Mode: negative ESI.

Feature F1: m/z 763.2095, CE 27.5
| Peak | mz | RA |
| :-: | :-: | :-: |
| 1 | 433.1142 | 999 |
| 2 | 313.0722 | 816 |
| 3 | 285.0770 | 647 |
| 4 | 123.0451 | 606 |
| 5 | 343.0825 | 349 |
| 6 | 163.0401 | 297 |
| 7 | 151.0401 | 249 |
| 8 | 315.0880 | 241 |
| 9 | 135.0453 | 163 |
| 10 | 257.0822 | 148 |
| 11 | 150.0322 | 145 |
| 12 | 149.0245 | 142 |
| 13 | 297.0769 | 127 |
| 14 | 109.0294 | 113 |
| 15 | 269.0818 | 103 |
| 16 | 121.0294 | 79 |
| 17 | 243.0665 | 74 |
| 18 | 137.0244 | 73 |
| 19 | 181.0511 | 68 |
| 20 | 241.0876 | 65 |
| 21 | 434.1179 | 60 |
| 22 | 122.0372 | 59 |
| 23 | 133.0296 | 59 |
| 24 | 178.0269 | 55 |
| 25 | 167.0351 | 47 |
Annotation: Ion formula probably C35H39O19-.
Peak formulas, by exact mass: 433.1142 C21H21O10- | 343.0825 C18H15O7- | 315.0880 C17H15O6- | 313.0722 C17H13O6- | 297.0769 C17H13O5- | 285.0770 C16H13O5- | 269.0818 C16H13O4- | 257.0822 C15H13O4- | 243.0665 C14H11O4- | 241.0876 C15H13O3- | 181.0511 C9H9O4- | 167.0351 C8H7O4- | 163.0401 C9H7O3- | 151.0401 C8H7O3- | 150.0322 C8H6O3-• | 149.0245 C8H5O3- | 137.0244 C7H5O3- | 135.0453 C8H7O2- | 133.0296 C8H5O2- | 123.0451 C7H7O2- | 121.0294 C7H5O2- | 109.0294 C6H5O2-

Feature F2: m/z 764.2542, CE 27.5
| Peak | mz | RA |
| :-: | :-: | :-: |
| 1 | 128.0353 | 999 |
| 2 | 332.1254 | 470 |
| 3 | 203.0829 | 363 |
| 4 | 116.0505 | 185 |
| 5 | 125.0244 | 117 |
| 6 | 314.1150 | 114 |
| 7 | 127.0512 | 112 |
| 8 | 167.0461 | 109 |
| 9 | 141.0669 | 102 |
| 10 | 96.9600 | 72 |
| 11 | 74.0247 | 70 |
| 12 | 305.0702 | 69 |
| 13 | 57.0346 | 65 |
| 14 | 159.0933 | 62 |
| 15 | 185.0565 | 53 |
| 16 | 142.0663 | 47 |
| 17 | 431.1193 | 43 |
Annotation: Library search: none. No confident formula. By mass alone: 141.0669 C6H9N2O2-, 128.0353 C5H6NO3-, 127.0512 C5H7N2O2-, 125.0244 C6H5O3-, 116.0505 C8H6N-, 74.0247 C2H4NO2-, 57.0346 C3H5O-.

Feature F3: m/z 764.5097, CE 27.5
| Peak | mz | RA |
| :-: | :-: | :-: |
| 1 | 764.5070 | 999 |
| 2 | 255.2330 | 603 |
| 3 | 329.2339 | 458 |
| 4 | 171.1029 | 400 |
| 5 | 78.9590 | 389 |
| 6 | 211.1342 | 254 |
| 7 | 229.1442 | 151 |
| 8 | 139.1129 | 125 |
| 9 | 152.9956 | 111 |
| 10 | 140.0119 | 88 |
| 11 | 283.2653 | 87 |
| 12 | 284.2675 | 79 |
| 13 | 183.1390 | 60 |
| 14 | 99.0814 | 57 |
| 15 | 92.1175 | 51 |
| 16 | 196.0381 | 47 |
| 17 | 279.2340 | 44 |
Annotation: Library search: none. No confident formula. By mass alone: 171.1029 C9H15O3-, 139.1129 C9H15O-, 99.0814 C6H11O-.

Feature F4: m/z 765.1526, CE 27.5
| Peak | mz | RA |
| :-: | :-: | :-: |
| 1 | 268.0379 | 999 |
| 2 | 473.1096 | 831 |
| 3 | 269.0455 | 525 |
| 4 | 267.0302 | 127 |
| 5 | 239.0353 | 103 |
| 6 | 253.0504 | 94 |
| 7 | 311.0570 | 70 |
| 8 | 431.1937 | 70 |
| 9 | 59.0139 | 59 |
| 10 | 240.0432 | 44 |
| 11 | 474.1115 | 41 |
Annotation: Ion formula probably C33H33O21-.
Peak formulas, by exact mass: 473.1096 C23H21O11- | 269.0455 C15H9O5- | 268.0379 C15H8O5-• | 253.0504 C15H9O4- | 59.0139 C2H3O2-

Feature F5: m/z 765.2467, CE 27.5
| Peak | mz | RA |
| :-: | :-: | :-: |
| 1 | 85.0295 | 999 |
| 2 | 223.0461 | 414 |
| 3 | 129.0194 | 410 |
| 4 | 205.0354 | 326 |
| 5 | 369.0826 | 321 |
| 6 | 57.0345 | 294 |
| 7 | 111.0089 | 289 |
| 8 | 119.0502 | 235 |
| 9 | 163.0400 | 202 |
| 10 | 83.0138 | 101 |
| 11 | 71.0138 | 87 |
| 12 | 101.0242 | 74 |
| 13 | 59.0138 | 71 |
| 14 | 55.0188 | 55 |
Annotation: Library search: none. No confident formula. By mass alone: 129.0194 C5H5O4-, 111.0089 C5H3O3-, 101.0242 C4H5O3-, 85.0295 C4H5O2-, 83.0138 C4H3O2-, 71.0138 C3H3O2-, 59.0138 C2H3O2-, 57.0345 C3H5O-, 55.0188 C3H3O-.

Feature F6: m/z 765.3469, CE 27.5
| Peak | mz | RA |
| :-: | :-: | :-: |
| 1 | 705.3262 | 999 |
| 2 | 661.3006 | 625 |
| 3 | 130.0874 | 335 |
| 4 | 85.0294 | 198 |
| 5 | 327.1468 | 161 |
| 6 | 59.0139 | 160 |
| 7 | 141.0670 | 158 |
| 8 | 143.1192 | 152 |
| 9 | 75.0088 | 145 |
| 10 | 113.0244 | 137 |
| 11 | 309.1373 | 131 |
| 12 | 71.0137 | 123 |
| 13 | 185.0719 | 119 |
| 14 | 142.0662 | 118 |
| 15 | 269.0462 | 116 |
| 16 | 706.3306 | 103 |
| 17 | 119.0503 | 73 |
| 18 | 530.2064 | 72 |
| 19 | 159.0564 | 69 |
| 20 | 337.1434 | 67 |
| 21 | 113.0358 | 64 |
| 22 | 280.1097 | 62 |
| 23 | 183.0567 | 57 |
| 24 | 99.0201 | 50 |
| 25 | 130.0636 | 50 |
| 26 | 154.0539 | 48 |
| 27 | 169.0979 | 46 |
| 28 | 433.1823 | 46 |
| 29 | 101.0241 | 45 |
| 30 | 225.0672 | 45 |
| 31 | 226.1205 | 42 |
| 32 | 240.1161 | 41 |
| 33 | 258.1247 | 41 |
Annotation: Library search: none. No confident formula. Losses from the precursor: C2H4O2 to 705.3262. By mass alone: 143.1192 C7H15N2O-, 142.0662 C10H8N-, 141.0670 C6H9N2O2-, 130.0874 C6H12NO2-, 113.0358 C4H5N2O2-, 113.0244 C5H5O3-, 85.0294 C4H5O2-, 75.0088 C2H3O3-, 71.0137 C3H3O2-, 59.0139 C2H3O2-.

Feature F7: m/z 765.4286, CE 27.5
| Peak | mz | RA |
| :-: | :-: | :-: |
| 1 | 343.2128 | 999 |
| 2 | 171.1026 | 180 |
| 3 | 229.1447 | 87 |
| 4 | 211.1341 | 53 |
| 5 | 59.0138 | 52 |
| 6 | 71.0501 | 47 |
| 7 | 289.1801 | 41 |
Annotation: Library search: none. No confident formula. By mass alone: 171.1026 C9H15O3-, 59.0138 C2H3O2-.

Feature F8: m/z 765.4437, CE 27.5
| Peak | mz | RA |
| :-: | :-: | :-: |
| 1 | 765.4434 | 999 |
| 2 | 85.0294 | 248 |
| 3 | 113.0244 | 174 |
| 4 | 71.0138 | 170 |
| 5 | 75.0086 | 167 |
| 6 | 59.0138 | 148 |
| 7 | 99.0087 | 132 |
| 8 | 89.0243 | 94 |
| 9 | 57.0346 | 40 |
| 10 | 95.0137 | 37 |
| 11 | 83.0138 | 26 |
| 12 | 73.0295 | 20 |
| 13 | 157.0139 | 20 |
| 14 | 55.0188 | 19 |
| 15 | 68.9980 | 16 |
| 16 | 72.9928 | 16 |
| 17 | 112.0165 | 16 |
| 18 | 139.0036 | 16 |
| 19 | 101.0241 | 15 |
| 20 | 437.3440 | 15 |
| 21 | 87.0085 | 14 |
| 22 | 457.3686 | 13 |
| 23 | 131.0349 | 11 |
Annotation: [M-H]- of C41H66O13; a weak lead is CC1(C)CC(O)C2(C)CCC3(C)C(=CCC4C5(C)CCC(OC6OC(C(=O)O)C(O)C(O)C6OC6OC(CO)C(O)C6O)C(C)(CO)C5CCC43C)C2C1 or something close to it. Class: Prenol lipids.
Peak formulas, by exact mass: 765.4434 precursor | 457.3686 C30H49O3- | 157.0139 C6H5O5- | 131.0349 C5H7O4- | 113.0244 C5H5O3- | 101.0241 C4H5O3- | 99.0087 C4H3O3- | 95.0137 C5H3O2- | 89.0243 C3H5O3- | 87.0085 C3H3O3- | 85.0294 C4H5O2- | 83.0138 C4H3O2- | 75.0086 C2H3O3- | 73.0295 C3H5O2- | 72.9928 C2HO3- | 71.0138 C3H3O2- | 68.9980 C3HO2- | 59.0138 C2H3O2- | 57.0346 C3H5O- | 55.0188 C3H3O-

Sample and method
Species named by the depositors: Glycine max
Mass spectrometer: Q Exactive
Title: Reference metabolome of Glycine max, several tissues, redundant spectra removed
